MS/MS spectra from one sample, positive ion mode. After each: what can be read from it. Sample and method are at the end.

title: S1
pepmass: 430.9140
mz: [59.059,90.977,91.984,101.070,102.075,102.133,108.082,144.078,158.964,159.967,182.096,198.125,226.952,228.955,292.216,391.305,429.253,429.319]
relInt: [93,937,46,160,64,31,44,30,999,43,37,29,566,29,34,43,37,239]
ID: Reads as salt cluster ion (C6H6O12Na7+). Estimated probability 0.84. tR 1560 s.

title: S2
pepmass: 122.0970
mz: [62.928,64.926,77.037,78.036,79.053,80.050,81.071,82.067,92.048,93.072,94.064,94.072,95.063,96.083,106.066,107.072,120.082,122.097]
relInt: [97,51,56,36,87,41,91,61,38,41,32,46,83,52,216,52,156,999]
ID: Composition C8H12N+; not identified further. tR 1560 s.

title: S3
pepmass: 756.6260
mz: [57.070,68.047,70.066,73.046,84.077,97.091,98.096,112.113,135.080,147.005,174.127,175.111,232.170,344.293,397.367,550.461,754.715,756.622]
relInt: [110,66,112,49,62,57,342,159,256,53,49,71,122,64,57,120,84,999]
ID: By mass alone: 98.096 C6H12N+, 57.070 C4H9+. tR 1554 s.

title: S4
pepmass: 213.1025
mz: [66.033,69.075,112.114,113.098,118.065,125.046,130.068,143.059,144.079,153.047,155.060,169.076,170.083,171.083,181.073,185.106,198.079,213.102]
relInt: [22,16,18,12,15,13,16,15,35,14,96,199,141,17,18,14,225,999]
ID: Likely Harmine, COc1ccc2c(c1)[nH]c1c(C)nccc12 (C13H12N2O, [M+H]+). Class: Harmala alkaloids. Estimated probability 0.85. tR 1554 s.
Ranked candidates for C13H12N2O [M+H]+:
- Harmine, COc1ccc2c(c1)[nH]c1c(C)nccc12, p=85%
- other, p=15%
Assigned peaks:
- 118.065 C8H8N+ (C5H5NO lost)
- 155.060 C10H7N2+ (C3H6O lost)
- 169.076 C11H9N2+ (C2H4O lost)
- 170.083 C11H10N2+•
- 185.106 C12H13N2+ (CO lost)
- 198.079 C12H10N2O+•
- 213.102 precursor

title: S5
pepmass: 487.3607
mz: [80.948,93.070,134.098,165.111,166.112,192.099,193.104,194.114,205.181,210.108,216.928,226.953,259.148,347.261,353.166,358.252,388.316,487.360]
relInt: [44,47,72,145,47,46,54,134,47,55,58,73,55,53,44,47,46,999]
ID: By mass alone: 93.070 C7H9+. tR 1556 s.

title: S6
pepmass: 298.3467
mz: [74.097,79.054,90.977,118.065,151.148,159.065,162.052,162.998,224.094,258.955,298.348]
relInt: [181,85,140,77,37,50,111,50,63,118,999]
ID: Composition C20H44N+; not identified further. tR 1558 s.

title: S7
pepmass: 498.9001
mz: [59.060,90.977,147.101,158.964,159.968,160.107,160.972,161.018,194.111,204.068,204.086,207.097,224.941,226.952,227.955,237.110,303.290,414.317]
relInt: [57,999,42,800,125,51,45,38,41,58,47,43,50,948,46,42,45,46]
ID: Reads as salt cluster ion (C7H3O10F6Na6+). Estimated probability 0.96. tR 1558 s.

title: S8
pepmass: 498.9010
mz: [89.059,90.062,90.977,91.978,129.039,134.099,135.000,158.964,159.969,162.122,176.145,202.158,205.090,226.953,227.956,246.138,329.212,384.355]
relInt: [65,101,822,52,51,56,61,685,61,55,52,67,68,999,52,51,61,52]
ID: Reads as salt cluster ion (C7H3O10F6Na6+). Estimated probability 0.96. tR 1561 s.

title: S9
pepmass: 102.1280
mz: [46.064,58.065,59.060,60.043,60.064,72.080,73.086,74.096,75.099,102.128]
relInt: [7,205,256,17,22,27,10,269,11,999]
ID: [M+H]+ of C6H15N; best candidate, uncertain: Triethylamine, CCN(CC)CC. Class: Organonitrogen compounds. A better scan would help confirm this. Estimated probability 0.56. tR 1560 s.
Ranked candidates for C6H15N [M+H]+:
- Triethylamine, CCN(CC)CC, p=56%
- hexylamine, CCCCCCN, p=3%
- other, p=41%
Assigned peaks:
- 58.065 C3H8N+ (C3H8 lost)
- 72.080 C4H10N+ (C2H6 lost)
- 74.096 C4H12N+ (C2H4 lost)
- 102.128 precursor

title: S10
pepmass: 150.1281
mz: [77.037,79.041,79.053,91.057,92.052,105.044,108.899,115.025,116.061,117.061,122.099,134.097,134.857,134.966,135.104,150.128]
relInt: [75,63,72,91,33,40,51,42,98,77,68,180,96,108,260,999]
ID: Composition C10H16N+; not identified further. tR 1553 s.

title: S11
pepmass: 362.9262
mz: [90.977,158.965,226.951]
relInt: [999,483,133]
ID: Reads as salt cluster ion (C5H5O10Na6+). Estimated probability 0.94. tR 1554 s.

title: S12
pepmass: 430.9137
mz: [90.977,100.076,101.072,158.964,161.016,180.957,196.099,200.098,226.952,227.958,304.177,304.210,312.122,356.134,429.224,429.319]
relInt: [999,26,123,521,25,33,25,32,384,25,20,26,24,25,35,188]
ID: Reads as salt cluster ion (C6H6O12Na7+). Estimated probability 0.84. tR 1559 s.

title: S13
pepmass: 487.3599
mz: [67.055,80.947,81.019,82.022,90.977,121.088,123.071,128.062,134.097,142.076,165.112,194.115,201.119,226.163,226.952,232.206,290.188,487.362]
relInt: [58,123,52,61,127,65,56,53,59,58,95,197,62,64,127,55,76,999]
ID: By mass alone: 165.112 C7H17O4+, 134.097 C9H12N+. tR 1557 s.

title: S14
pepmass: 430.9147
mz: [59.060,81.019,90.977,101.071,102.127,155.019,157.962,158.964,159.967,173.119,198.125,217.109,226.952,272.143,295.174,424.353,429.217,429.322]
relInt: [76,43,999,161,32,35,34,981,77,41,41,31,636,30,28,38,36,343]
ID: Reads as salt cluster ion (C6H6O12Na7+). Estimated probability 0.84. tR 1559 s.

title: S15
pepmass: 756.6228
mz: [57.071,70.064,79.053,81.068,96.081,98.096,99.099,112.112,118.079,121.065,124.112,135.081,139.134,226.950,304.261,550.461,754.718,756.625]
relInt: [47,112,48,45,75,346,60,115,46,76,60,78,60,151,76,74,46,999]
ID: By mass alone: 124.112 C8H14N+, 121.065 C8H9O+, 112.112 C7H14N+, 98.096 C6H12N+, 96.081 C6H10N+, 57.071 C4H9+. tR 1561 s.

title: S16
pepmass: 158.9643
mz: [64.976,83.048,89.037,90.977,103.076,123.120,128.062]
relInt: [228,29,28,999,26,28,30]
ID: Likely inorganic or metal-containing ion. Estimated probability 0.80. tR 1561 s.

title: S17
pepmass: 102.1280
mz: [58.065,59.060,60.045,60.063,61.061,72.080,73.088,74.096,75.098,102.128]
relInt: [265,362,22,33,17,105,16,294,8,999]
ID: Composition C6H16N+; not identified further. Class: Organonitrogen compounds. A better scan would help confirm this. Estimated probability 0.98. tR 1559 s.
Assigned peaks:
- 58.065 C3H8N+ (C3H8 lost)
- 72.080 C4H10N+ (C2H6 lost)
- 74.096 C4H12N+ (C2H4 lost)
- 102.128 precursor

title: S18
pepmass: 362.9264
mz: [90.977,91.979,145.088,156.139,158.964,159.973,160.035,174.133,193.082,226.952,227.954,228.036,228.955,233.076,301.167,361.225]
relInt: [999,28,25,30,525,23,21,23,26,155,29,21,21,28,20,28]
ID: Likely inorganic or metal-containing ion. Estimated probability 0.80. tR 1553 s.

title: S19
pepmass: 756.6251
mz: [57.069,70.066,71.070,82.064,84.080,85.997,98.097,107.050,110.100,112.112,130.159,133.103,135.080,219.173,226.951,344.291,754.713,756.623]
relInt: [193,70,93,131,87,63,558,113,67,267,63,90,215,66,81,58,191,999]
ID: By mass alone: 130.159 C8H20N+, 112.112 C7H14N+, 98.097 C6H12N+, 84.080 C5H10N+. tR 1558 s.

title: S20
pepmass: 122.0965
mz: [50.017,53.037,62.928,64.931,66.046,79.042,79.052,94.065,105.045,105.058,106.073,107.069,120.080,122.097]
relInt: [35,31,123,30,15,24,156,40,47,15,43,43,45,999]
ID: C8H12N+; most likely C8H11N as [M+H]+. No structure assigned. tR 1559 s.

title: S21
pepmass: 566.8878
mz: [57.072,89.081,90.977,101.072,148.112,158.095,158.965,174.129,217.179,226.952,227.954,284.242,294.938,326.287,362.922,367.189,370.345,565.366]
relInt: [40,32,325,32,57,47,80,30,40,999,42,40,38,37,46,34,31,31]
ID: Likely inorganic or metal-containing ion. A better scan would help confirm this. Estimated probability 0.78. tR 1560 s.

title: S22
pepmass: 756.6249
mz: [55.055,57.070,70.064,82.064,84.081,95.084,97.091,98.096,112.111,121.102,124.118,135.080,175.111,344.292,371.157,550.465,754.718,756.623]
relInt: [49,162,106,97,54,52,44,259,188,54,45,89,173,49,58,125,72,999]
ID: By mass alone: 121.102 C9H13+, 98.096 C6H12N+, 84.081 C5H10N+, 57.070 C4H9+, 55.055 C4H7+. tR 1561 s.

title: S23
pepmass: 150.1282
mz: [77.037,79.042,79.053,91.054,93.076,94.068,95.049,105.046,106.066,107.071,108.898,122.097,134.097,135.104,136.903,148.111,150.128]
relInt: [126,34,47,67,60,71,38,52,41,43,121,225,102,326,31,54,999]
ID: Composition C10H16N+; not identified further. A better scan would help confirm this. Estimated probability 0.98. tR 1554 s.
Assigned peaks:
- 91.054 C7H7+ (C3H9N lost)
- 106.066 C7H8N+ (C3H8 lost)
- 122.097 C8H12N+ (C2H4 lost)
- 134.097 C9H12N+ (CH4 lost)
- 135.104 C9H13N+•
- 150.128 precursor

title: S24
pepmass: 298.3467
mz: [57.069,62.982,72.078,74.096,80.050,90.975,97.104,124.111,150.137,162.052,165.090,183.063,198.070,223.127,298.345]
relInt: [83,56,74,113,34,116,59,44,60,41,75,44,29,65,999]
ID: Composition C20H44N+; not identified further. tR 1559 s.

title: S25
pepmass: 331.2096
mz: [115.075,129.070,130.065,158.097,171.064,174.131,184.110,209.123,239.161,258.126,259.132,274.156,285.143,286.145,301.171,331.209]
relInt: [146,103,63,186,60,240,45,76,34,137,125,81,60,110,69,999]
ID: By mass alone: 130.065 C9H8N+, 129.070 C10H9+. tR 1554 s.

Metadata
Sample origin: Pseudomonas aeruginosa
Instrument: timsTOF Pro
Run details: material: bacterial cell pellet; extract: methanol; time: grown to OD600 about 2; method: reversed-phase C18 LC-MS, ESI positive, timsTOF Pro; strain: isolate ESP046; medium: LB medium
Data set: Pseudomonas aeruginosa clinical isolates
